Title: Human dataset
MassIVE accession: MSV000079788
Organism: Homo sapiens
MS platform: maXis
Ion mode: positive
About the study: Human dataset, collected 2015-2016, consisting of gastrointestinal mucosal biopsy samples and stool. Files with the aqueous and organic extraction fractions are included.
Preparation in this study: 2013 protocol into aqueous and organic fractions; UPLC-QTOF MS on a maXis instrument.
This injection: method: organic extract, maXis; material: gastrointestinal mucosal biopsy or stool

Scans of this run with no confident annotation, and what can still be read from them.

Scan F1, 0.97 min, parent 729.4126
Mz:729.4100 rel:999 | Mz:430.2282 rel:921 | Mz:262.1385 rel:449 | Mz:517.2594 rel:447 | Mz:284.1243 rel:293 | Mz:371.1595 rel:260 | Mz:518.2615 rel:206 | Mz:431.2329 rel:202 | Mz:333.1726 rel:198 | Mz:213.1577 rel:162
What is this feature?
Ion C32H57N8O11+, likely [M+H]+ of C32H56N8O11; structure open. Confidence 0.76.
Candidates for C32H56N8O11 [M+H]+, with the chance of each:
CC(C)CC(NC(=O)C(N)C(C)C)C(=O)NC(CO)C(=O)N1CCCC1C(=O)NC(C)C(=O)NC(CC(=O)O)C(=O)NC(CCCCN)C(=O)O (0.30)
CCC(C)C(NC(=O)C(N)C(C)C)C(=O)NC(CO)C(=O)N1CCCC1C(=O)NC(C)C(=O)NC(CC(=O)O)C(=O)NC(CCCCN)C(=O)O (in silico) (0.03)
none of these (0.67)

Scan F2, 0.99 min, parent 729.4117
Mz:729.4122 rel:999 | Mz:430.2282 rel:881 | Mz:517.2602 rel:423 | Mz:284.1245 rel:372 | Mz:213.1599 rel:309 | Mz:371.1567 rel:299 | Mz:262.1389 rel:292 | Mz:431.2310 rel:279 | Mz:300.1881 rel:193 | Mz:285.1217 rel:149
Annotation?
Ion C32H57N8O11+, likely [M+H]+ of C32H56N8O11; structure open. Confidence 0.77.
Candidates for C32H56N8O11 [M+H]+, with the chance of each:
CC(C)CC(NC(=O)C(N)C(C)C)C(=O)NC(CO)C(=O)N1CCCC1C(=O)NC(C)C(=O)NC(CC(=O)O)C(=O)NC(CCCCN)C(=O)O (0.30)
CCC(C)C(NC(=O)C(N)C(C)C)C(=O)NC(CO)C(=O)N1CCCC1C(=O)NC(C)C(=O)NC(CC(=O)O)C(=O)NC(CCCCN)C(=O)O (in silico) (0.03)
none of these (0.67)
Peaks:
213.1599: C11H21N2O2+
729.4122: C32H57N8O11+ precursor

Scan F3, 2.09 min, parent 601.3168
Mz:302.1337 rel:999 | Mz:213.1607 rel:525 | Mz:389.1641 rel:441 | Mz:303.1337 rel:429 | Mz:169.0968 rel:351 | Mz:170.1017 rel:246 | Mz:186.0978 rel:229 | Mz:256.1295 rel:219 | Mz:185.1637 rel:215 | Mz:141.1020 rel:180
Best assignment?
Ion C26H45N6O10+, likely [M+H]+ of C26H44N6O10; structure open. A better scan would help confirm this. Confidence 0.84.
Peaks:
141.1020: C7H13N2O+
169.0968: C8H13N2O2+
170.1017: C6H12N5O+
185.1637: C10H21N2O+
186.0978: C6H12N5O2+
302.1337: C12H20N3O6+

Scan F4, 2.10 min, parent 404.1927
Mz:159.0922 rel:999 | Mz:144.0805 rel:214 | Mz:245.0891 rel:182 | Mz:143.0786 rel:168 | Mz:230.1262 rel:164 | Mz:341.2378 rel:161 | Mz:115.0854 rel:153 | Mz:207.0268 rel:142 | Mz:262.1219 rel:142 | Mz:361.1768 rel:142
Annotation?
Ion C19H26N5O5+, likely [M+H]+ of C19H25N5O5; structure open. A better scan would help confirm this. Confidence 0.70.
Peaks:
115.0854: C5H11N2O+
144.0805: C10H10N+
159.0922: C10H11N2+
207.0268: C10H7O5+

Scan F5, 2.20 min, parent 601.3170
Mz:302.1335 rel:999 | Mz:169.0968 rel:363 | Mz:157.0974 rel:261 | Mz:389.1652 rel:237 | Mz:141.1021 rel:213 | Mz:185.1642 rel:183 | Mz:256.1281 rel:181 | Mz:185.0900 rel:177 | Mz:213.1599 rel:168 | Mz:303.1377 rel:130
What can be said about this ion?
Ion C26H45N6O10+, likely [M+H]+ of C26H44N6O10; structure open. Class: Polypeptides. Confidence 0.89.
Peaks:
141.1021: C7H13N2O+
157.0974: C7H13N2O2+
169.0968: C8H13N2O2+
185.1642: C10H21N2O+
213.1599: C11H21N2O2+
256.1281: C11H18N3O4+
302.1335: C12H20N3O6+

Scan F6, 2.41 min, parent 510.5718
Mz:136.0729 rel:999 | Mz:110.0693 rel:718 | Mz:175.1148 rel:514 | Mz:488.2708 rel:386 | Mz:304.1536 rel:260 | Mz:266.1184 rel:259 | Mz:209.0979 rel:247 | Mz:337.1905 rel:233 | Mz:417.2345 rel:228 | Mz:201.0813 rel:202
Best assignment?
Formula: undetermined. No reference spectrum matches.

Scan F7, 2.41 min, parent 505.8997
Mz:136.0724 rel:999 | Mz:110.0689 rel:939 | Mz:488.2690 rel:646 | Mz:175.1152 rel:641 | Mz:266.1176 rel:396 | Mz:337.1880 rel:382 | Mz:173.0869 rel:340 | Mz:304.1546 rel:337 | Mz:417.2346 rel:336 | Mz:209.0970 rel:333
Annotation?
Formula: undetermined. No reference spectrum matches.

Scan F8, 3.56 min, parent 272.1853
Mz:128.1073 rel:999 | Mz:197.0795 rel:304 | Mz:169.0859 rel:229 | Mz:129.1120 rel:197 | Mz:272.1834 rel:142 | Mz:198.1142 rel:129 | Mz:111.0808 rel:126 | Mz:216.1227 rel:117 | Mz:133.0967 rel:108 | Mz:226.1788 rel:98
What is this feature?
Tentative composition C14H26NO4+. Confidence 0.54.
Peaks:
111.0808: C7H11O+
128.1073: C7H14NO+
169.0859: C9H13O3+
216.1227: C10H18NO4+ (C4H8 lost)
226.1788: C13H24NO2+ (CH2O2 lost)
272.1834: C14H26NO4+ precursor

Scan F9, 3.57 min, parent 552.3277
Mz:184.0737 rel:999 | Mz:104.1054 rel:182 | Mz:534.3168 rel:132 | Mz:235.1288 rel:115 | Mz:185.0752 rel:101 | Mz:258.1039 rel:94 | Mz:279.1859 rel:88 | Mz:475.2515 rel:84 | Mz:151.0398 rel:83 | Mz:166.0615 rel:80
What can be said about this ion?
Tentatively the lipid LPC 18:2;O2 (C26H50NO9P, [M+H]+). Confidence 0.57.
Peaks:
104.1054: C5H14NO+
151.0398: C8H7O3+
166.0615: C5H13NO3P+
534.3168: C26H49NO8P+ (H2O lost)

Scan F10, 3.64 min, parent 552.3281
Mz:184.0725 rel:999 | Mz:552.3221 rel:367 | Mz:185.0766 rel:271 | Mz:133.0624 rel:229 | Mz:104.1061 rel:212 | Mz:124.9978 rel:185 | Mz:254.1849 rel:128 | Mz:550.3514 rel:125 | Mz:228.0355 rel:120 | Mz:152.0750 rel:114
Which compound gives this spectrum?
Ion formula C26H51NO9P+; adduct and structure open. A better scan would help confirm this. Confidence 0.94.
Peaks:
104.1061: C5H14NO+
124.9978: C2H6O4P+
184.0725: C5H15NO4P+
254.1849: C11H29NO3P+
552.3221: C26H51NO9P+ precursor

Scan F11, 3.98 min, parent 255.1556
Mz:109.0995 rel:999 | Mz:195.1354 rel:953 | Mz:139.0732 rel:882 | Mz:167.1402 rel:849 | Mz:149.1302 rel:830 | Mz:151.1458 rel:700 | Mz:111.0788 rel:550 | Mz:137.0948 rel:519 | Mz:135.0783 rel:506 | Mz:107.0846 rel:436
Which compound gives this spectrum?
Tentative composition C14H23O4+. A better scan would help confirm this. Confidence 0.86.
Peaks:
107.0846: C8H11+
109.0995: C8H13+
111.0788: C7H11O+
135.0783: C9H11O+
137.0948: C9H13O+
139.0732: C8H11O2+
149.1302: C11H17+
151.1458: C11H19+
195.1354: C12H19O2+ (C2H4O2 lost)

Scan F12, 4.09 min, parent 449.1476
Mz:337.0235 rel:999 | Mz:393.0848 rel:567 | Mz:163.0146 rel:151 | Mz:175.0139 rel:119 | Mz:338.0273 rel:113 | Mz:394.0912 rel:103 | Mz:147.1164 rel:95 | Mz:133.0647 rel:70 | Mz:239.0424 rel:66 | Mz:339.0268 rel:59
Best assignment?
Tentative composition C19H31O8P2+. A better scan would help confirm this. Confidence 0.70.
Candidates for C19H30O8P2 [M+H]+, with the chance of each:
CC(C)(C)c1ccc(OP2(=O)OCC3(COP(=O)(O)OC3)CO2)c(C(C)(C)C)c1 (0.32)
none of these (0.68)
Peaks:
133.0647: C9H9O+
147.1164: C11H15+
163.0146: C5H8O4P+
175.0139: C6H8O4P+
239.0424: C4H17O7P2+
337.0235: C11H15O8P2+
393.0848: C15H23O8P2+ (C4H8 lost)

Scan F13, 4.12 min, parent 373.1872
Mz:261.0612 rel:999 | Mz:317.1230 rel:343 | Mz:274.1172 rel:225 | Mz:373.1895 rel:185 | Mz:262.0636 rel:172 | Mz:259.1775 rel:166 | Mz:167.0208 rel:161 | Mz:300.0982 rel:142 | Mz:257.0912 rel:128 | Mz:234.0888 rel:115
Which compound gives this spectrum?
Ion C19H25N4O4+, likely [M+H]+ of C19H24N4O4; structure open. Confidence 0.83.
Peaks:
257.0912: C14H13N2O3+
261.0612: C11H9N4O4+
274.1172: C14H16N3O3+ (C5H9NO lost)
300.0982: C15H14N3O4+ (C4H11N lost)
317.1230: C15H17N4O4+ (C4H8 lost)
373.1895: C19H25N4O4+ precursor

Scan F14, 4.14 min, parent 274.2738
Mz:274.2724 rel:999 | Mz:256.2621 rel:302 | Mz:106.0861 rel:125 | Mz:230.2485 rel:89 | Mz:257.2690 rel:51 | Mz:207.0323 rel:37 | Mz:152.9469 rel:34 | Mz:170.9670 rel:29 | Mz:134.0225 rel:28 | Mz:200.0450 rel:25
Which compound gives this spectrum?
Tentative composition C16H36NO2+. Confidence 0.84.
Candidates, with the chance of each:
Palmitic acid, CCCCCCCCCCCCCCCC(=O)O as [M+NH4]+ (0.26)
Lauryldiethanolamine, CCCCCCCCCCCCN(CCO)CCO as [M+H]+ (0.03)
none of these (0.71)
Peaks:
106.0861: C4H12NO2+
230.2485: C14H32NO+ (C2H4O lost)
256.2621: C16H34NO+ (H2O lost)
274.2724: C16H36NO2+ precursor

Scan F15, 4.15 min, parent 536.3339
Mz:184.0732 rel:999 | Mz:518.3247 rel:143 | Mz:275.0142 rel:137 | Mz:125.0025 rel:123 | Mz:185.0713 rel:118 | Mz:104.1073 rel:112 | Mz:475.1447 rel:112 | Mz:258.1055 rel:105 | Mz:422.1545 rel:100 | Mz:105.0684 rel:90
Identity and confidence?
Tentative composition C26H51NO8P+. Confidence 0.61.
Peaks:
104.1073: C5H14NO+
105.0684: C8H9+
518.3247: C26H49NO7P+ (H2O lost)

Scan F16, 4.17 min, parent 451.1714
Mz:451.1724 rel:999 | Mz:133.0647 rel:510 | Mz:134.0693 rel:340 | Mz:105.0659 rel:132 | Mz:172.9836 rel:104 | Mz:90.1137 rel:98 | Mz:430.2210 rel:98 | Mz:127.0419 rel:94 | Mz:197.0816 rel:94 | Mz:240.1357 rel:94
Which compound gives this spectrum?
Ion formula C24H28NaO7+; adduct and structure open. Another ion of the same compound would help confirm this.

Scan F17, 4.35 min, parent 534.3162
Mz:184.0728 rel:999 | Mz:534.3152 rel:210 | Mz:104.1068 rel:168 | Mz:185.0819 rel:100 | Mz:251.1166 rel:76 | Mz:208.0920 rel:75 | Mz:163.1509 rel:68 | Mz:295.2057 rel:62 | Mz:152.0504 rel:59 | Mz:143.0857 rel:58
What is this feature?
Tentative composition C26H49NO8P+. Confidence 0.56.
Peaks:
104.1068: C5H14NO+
143.0857: C11H11+
152.0504: C11H6N+
185.0819: C9H13O4+
534.3152: C26H49NO8P+ precursor

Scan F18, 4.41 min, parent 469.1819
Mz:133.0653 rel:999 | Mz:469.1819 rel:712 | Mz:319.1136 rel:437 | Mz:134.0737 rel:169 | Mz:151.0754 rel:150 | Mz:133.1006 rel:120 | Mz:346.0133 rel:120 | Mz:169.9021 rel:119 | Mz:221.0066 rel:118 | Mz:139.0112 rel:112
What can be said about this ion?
Tentative composition C24H30NaO8+. A better scan would help confirm this. Confidence 0.69.
Candidates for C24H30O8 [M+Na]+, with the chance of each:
Desaspidin, CCCC(=O)C1=C(O)C(Cc2c(OC)cc(O)c(C(=O)CCC)c2O)=C(O)C(C)(C)C1=O (0.16)
Flavaspidic acid, CCCC(=O)C1=C(O)C(Cc2c(O)c(C)c(O)c(C(=O)CCC)c2O)=C(O)C(C)(C)C1=O (0.03)
Phloraspidinol, CCCC(=O)c1c(O)cc(OC)c(Cc2c(O)c(C(=O)CCC)c(O)c(C)c2OC)c1O (0.03)
none of these (0.78)
Peaks:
133.0653: C9H9O+
133.1006: C10H13+
151.0754: C9H11O2+
469.1819: C24H30NaO8+ precursor

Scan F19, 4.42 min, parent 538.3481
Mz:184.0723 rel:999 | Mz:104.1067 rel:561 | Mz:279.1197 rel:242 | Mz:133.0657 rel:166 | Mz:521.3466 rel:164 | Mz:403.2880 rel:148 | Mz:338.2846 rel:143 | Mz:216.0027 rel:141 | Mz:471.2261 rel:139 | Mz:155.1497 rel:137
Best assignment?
Tentative composition C26H53NO8P+. Class: Glycerophospholipids. Confidence 0.56.
Peaks:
104.1067: C5H14NO+
133.0657: C9H9O+
184.0723: C5H15NO4P+
279.1197: C15H19O5+

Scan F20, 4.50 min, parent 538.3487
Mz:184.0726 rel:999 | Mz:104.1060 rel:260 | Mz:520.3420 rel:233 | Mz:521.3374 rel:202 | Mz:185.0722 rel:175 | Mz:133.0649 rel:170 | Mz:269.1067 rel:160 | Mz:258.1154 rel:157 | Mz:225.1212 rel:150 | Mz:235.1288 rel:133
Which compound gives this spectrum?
Tentatively the lipid LPC 18:1;O (C26H52NO8P, [M+H]+). Confidence 0.61.
Peaks:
104.1060: C5H14NO+
133.0649: C9H9O+
184.0726: C5H15NO4P+
520.3420: C26H51NO7P+ (H2O lost)

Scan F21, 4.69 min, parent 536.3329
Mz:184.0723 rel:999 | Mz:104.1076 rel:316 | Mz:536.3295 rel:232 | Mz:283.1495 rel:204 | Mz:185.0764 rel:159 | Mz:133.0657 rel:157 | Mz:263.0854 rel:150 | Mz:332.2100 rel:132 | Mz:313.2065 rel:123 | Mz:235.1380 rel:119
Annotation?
Ion C26H51NO8P+, likely [M+H]+ of C26H50NO8P; structure open. Class: Glycerophospholipids. A better scan would help confirm this. Confidence 0.88.
Peaks:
104.1076: C5H14NO+
133.0657: C9H9O+
184.0723: C5H15NO4P+
283.1495: C22H19+
536.3295: C26H51NO8P+ precursor

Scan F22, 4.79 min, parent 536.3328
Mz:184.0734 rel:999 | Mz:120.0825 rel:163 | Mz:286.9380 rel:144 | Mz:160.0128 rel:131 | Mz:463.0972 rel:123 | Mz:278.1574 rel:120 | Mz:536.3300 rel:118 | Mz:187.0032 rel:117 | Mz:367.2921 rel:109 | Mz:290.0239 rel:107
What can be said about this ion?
Ion C26H51NO8P+, likely [M+H]+ of C26H50NO8P; structure open. A better scan would help confirm this. Confidence 0.70.
Peaks:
367.2921: C19H44O4P+
536.3300: C26H51NO8P+ precursor

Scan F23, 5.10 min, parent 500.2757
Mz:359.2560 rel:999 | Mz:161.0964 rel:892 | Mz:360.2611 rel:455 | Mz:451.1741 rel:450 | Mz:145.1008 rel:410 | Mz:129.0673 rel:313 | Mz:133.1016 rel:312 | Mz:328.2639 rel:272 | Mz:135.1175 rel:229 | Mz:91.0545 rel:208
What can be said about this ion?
Ion formula C25H43NO7P+; adduct and structure open. A better scan would help confirm this. Confidence 0.96.
Peaks:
91.0545: C7H7+
133.1016: C10H13+
135.1175: C10H15+
145.1008: C11H13+
161.0964: C11H13O+
328.2639: C22H34NO+
359.2560: C23H35O3+

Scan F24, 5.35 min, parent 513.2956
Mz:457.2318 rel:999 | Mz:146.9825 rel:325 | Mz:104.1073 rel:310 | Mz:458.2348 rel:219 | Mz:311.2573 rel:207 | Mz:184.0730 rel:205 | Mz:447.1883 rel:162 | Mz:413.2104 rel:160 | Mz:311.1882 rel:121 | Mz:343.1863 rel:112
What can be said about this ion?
Mass differences fit C4H8 to 457.2318. By mass alone: 104.1073 C5H14NO+. Possible markers: 104.1073 (choline). Formula: undetermined. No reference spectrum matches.

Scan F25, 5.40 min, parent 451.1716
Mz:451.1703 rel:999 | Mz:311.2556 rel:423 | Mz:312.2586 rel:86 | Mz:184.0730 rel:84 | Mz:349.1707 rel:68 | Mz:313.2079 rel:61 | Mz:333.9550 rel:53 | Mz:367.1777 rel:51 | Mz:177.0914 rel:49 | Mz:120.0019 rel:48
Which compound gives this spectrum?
Tentative composition C24H28NaO7+. Another ion of the same compound would help confirm this.

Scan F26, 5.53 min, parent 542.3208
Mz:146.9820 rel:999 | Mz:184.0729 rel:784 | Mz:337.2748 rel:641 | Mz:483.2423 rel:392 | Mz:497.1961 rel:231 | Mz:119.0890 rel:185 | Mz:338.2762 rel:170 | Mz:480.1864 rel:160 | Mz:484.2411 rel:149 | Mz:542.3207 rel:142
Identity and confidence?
Tentatively the lipid LPC 18:2 (C26H50NO7P, [M+Na]+). A better scan would help confirm this. Confidence 0.65.
Peaks:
337.2748: C21H37O3+
483.2423: C23H41NaO7P+ (C3H9N lost)
484.2411: C22H40NNaO7P+ (C4H10 lost)
542.3207: C26H50NNaO7P+ precursor

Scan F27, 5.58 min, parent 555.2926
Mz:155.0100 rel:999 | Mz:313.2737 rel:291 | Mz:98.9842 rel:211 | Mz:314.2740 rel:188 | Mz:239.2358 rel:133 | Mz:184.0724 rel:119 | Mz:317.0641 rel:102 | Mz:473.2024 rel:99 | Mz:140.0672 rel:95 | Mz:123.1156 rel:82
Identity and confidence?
Tentatively the lipid LPI 16:0 (C25H49O12P, [M+H-H2O]+). A better scan would help confirm this. Confidence 0.69.
Peaks:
98.9842: H4O4P+
123.1156: C9H15+
155.0100: C3H8O5P+
239.2358: C16H31O+
313.2737: C19H37O3+
317.0641: C9H18O10P+

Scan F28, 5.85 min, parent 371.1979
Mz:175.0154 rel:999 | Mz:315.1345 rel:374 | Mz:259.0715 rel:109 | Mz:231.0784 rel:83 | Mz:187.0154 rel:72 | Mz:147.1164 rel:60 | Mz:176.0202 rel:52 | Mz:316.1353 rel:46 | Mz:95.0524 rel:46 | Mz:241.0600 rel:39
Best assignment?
Ion C19H32O5P+, likely [M+H]+ of C19H31O5P; structure open. Confidence 0.73.
Candidates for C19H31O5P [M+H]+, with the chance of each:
CC1(CO)COP(=O)(Oc2ccc(C(C)(C)C)cc2C(C)(C)C)OC1 (in silico) (0.15)
none of these (0.85)
Peaks:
147.1164: C11H15+
231.0784: C10H16O4P+
259.0715: C11H16O5P+
315.1345: C15H24O5P+ (C4H8 lost)

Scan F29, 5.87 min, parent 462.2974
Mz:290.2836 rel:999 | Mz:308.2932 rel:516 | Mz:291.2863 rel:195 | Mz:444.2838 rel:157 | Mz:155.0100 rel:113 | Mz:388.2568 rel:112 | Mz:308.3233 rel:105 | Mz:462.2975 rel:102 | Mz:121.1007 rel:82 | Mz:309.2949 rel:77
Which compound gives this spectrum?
Probably LPE O-18:3, C23H44NO6P, as [M+H]+. Confidence 0.84.
Peaks:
121.1007: C9H13+
155.0100: C3H8O5P+
290.2836: C20H36N+
308.2932: C20H38NO+
388.2568: C20H39NO4P+ (C3H6O2 lost)
444.2838: C23H43NO5P+ (H2O lost)
462.2975: C23H45NO6P+ precursor

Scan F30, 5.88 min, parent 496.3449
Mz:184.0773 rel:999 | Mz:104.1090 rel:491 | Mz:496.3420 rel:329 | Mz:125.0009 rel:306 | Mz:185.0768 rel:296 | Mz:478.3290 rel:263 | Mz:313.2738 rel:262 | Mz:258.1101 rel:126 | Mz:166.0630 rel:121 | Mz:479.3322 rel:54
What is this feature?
Ion formula C24H51NO7P+; adduct and structure open.
